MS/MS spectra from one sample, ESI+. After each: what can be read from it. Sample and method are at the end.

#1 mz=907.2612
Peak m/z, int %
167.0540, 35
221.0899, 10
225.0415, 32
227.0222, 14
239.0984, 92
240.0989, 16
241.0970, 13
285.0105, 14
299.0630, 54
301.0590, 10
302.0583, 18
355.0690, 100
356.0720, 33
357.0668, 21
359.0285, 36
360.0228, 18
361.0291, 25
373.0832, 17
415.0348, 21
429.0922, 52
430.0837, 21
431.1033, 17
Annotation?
Reads as siloxane background ion. Elutes at 11.9 min.

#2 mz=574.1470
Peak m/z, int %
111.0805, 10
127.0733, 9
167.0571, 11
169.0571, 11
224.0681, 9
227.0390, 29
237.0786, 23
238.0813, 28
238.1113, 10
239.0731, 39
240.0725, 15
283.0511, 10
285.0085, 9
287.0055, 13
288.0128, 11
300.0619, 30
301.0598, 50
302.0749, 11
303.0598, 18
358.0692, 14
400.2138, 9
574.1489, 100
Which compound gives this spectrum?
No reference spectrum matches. Formula: undetermined. Fragments with one fitting formula: 111.0805 C7H11O+. Elutes at 8.5 min.

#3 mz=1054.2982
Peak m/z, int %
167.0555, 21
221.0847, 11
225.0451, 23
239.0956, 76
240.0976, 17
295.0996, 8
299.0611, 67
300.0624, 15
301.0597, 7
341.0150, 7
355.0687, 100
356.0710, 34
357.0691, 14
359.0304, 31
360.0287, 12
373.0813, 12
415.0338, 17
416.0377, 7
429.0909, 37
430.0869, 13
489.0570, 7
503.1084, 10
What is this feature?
Reads as siloxane background ion. Elutes at 8.5 min.

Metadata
Instrument: maXis
Sample metadata: run type: blank; method: C18 reversed phase LC, maXis Q-TOF, ESI positive
Project: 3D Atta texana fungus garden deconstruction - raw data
Keywords: Atta texana, Fungus-growing Atta texana
